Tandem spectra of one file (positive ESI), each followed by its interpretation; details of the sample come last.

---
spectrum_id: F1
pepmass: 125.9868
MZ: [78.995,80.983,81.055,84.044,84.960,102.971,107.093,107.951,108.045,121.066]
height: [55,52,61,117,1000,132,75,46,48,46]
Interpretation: Reads as calcium adduct ion (CaC3H4NO2+). (p = 0.65). Elutes at 1.4 min.

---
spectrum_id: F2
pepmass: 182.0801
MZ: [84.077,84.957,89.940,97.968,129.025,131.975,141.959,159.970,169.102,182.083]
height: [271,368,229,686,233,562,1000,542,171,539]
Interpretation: Likely inorganic or metal-containing ion. A better scan would help confirm this. (p = 0.78). Elutes at 1.6 min.

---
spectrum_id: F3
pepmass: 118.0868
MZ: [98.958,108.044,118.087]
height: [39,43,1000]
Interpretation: Ion formula C5H12NO2+; adduct and structure open. A better scan would help confirm this. Elutes at 1.5 min.

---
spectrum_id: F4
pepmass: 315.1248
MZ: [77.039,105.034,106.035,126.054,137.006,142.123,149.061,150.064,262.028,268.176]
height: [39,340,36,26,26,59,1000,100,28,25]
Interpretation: [M+H]+ of C18H18O5; probably Diethylene glycol dibenzoate, O=C(OCCOCCOC(=O)c1ccccc1)c1ccccc1 or a near isomer. (p = 0.85). Elutes at 1.9 min.
Peaks:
149.061: C9H9O2+
105.034: C7H5O+
Chance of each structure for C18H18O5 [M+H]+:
Diethylene glycol dibenzoate, O=C(OCCOCCOC(=O)c1ccccc1)c1ccccc1 43%
not listed 57%

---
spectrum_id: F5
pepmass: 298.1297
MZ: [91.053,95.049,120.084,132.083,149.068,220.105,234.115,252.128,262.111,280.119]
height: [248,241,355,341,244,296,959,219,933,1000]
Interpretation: Ion formula C14H20NO6+; adduct and structure open. Elutes at 1.7 min.

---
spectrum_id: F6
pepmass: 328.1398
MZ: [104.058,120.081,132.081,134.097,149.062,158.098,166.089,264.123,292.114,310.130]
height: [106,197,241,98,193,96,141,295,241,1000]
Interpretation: Likely formula C15H21NO7 ([M+H]+, ion C15H22NO7+). (p = 0.77). Elutes at 1.3 min.
Peaks:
310.130: C15H20NO6+ (H2O lost)
264.123: C14H18NO4+ (CH2O2 + H2O lost)
134.097: C9H12N+
132.081: C9H10N+
120.081: C8H10N+

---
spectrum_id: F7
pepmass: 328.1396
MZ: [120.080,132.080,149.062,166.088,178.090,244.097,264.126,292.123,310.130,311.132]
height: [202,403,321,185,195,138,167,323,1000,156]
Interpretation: Likely formula C15H21NO7 ([M+H]+, ion C15H22NO7+). Elutes at 1.9 min.

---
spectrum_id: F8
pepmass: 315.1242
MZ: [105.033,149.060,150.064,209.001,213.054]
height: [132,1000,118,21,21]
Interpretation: [M+H]+ of C18H18O5; a weak lead is Diethylene glycol dibenzoate, O=C(OCCOCCOC(=O)c1ccccc1)c1ccccc1 or something close to it. A better scan would help confirm this. (p = 0.69). Elutes at 1.4 min.
Peaks:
149.060: C9H9O2+
105.033: C7H5O+
Chance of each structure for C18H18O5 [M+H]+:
Diethylene glycol dibenzoate, O=C(OCCOCCOC(=O)c1ccccc1)c1ccccc1 39%
not listed 61%

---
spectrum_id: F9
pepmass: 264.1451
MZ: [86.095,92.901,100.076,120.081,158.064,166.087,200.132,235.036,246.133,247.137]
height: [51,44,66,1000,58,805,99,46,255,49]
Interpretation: Likely formula C11H21NO6 ([M+H]+, ion C11H22NO6+). Class: Carboxylic acids and derivatives. (p = 0.81). Elutes at 1.1 min.
Peaks:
246.133: C11H20NO5+ (H2O lost)
166.087: C9H12NO2+ (C2H10O4 lost)
120.081: C8H10N+
100.076: C5H10NO+

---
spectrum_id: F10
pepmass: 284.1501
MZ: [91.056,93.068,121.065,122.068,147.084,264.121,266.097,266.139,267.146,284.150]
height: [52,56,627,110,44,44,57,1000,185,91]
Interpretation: Tentative composition C14H22NO5+. A better scan would help confirm this. (p = 0.69). Elutes at 1.5 min.
Peaks:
284.150: C14H22NO5+ precursor
266.139: C14H20NO4+ (H2O lost)
121.065: C8H9O+

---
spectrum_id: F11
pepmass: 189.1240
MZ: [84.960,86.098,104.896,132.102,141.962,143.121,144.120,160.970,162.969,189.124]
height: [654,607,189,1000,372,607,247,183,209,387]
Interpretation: [M+H]+ of C8H16N2O3; a weak lead is Gly-Leu, CC(C)CC(NC(=O)CN)C(=O)O or something close to it. Much of the strong signal is not assigned to this ion. Elutes at 1.4 min.

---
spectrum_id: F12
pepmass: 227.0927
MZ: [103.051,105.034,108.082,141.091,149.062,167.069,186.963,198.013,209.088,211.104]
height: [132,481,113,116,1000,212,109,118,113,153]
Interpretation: Tentative composition C11H15O5+. Much of the strong signal is not assigned to this ion. Elutes at 1.3 min.

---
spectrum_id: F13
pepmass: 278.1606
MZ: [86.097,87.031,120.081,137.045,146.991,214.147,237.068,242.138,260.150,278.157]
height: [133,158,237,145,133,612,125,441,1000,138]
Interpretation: Tentative composition C12H24NO6+. Elutes at 1.9 min.

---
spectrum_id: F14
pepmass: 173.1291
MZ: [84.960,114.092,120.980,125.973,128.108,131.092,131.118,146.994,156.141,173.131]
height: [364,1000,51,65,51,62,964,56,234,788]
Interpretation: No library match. No formula scored well. Neutral losses: C2H2O to 131.118. Low-mass fragments fit 128.108 C7H14NO+. Elutes at 1.3 min.

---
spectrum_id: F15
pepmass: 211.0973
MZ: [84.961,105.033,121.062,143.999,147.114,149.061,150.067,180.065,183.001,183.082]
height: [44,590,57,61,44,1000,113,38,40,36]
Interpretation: Likely formula C11H14O4 ([M+H]+, ion C11H15O4+). A better scan would help confirm this. (p = 0.89). Elutes at 1.3 min.
Peaks:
149.061: C9H9O2+ (C2H6O2 lost)
105.033: C7H5O+
Chance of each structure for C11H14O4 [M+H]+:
2-(2-Hydroxyethoxy)ethyl benzoate, O=C(OCCOCCO)c1ccccc1 43%
2-(methoxymethoxy)ethyl benzoate, COCOCCOC(=O)c1ccccc1 3%
not listed 54%

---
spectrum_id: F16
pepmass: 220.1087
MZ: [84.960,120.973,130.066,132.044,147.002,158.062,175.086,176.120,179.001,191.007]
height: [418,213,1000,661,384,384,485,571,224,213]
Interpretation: Tentative composition C11H14N3O2+. Much of the strong signal is not assigned to this ion. Elutes at 1.5 min.

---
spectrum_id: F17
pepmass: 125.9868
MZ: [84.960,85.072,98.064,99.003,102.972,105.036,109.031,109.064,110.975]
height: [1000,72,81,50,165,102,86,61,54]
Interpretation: Reads as calcium adduct ion (CaC3H4NO2+). (p = 0.65). Elutes at 1.9 min.

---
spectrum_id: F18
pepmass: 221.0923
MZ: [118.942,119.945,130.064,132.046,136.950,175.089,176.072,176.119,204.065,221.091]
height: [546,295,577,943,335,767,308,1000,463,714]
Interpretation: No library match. No formula scored well. Neutral losses: NH3 to 204.065, CH3NO to 176.072. Elutes at 1.4 min.

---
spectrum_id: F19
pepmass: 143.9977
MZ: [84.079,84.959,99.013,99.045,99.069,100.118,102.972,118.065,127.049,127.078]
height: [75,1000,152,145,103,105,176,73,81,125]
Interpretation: Likely inorganic or metal-containing ion. A better scan would help confirm this. (p = 0.78). Elutes at 1.8 min.

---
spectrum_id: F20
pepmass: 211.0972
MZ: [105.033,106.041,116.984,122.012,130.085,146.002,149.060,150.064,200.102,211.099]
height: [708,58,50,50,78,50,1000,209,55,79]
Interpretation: Likely 2-(2-Hydroxyethoxy)ethyl benzoate, O=C(OCCOCCO)c1ccccc1 (C11H14O4, [M+H]+). Class: Benzene and substituted derivatives. A better scan would help confirm this. (p = 0.77). Elutes at 1.9 min.
Peaks:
211.099: C11H15O4+ precursor
149.060: C9H9O2+ (piece *CCOC(=O)c1ccccc1)
105.033: C7H5O+ benzoyl
Chance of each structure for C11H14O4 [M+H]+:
2-(2-Hydroxyethoxy)ethyl benzoate, O=C(OCCOCCO)c1ccccc1 77%
not listed 23%

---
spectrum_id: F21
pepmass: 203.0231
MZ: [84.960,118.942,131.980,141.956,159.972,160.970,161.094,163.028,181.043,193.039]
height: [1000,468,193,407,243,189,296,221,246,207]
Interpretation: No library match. No formula scored well. Elutes at 1.7 min.

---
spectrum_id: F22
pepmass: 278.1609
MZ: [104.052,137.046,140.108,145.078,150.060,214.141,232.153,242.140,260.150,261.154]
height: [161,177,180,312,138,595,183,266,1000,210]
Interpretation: Tentative composition C12H24NO6+. A better scan would help confirm this. Elutes at 1.3 min.

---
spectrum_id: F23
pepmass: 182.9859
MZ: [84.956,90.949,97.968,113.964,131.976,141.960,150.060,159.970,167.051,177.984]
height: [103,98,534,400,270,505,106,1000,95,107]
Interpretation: Likely inorganic or metal-containing ion. (p = 0.80). Elutes at 1.2 min.

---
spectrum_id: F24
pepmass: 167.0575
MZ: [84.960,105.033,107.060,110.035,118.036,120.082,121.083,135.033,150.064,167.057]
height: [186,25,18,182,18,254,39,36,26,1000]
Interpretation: Ion formula C6H7N4O2+; adduct and structure open. Elutes at 1.4 min.

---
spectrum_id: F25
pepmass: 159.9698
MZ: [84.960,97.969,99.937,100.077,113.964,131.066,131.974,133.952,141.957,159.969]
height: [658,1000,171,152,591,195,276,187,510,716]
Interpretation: Likely inorganic or metal-containing ion. (p = 0.65). Elutes at 1.4 min.

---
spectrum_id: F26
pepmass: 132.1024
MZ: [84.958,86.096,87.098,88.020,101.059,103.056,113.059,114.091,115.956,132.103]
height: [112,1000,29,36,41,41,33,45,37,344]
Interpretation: [M+H]+ of C6H13NO2; a weak lead is Leucine, CC(C)CC(N)C(=O)O or something close to it. Class: Carboxylic acids and derivatives. A better scan would help confirm this. (p = 0.57). Elutes at 1.4 min.
Peaks:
132.103: C6H14NO2+ precursor
86.096: C5H12N+ (CH2O2 lost)
Chance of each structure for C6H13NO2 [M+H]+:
Leucine, CC(C)CC(N)C(=O)O 57%
Isoleucine, CCC(C)C(N)C(=O)O 5%
not listed 38%

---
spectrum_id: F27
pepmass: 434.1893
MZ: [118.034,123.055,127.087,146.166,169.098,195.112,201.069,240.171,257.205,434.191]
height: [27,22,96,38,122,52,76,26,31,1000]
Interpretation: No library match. No formula scored well. Low-mass fragments fit 146.166 C7H20N3+. Elutes at 1.7 min.

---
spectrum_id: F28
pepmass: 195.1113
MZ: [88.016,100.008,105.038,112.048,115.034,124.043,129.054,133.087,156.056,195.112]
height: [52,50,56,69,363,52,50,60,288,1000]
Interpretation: Tentative composition C8H16N2NaO2+. Another ion of the same compound would help confirm this. Elutes at 1.5 min.

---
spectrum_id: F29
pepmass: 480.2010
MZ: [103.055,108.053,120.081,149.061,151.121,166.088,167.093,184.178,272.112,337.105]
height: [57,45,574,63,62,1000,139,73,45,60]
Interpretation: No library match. No formula scored well. Low-mass fragments fit 166.088 C9H12NO2+, 120.081 C8H10N+, 103.055 C8H7+. Elutes at 1.1 min.

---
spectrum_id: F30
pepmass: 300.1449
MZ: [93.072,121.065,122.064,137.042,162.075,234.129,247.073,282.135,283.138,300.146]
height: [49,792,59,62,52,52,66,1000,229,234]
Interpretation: Likely formula C14H21NO6 ([M+H]+, ion C14H22NO6+). A better scan would help confirm this. (p = 0.73). Elutes at 1.2 min.
Peaks:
300.146: C14H22NO6+ precursor
282.135: C14H20NO5+ (H2O lost)
121.065: C8H9O+

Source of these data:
Organism: Homo sapiens
Acquired on: maXis
Preparation in this study: Stool extracted with 90% ethanol, diluted 2x, injected in 50% methanol; C18 reversed-phase UHPLC, Bruker maXis Impact QTOF, positive mode LC-MS/MS.
Sample metadata: material: stool; cesarean delivery: No; treatment: antibiotic use: <6 months; extract: 90% ethanol; clinical group: rotavirus vaccine responder
Title: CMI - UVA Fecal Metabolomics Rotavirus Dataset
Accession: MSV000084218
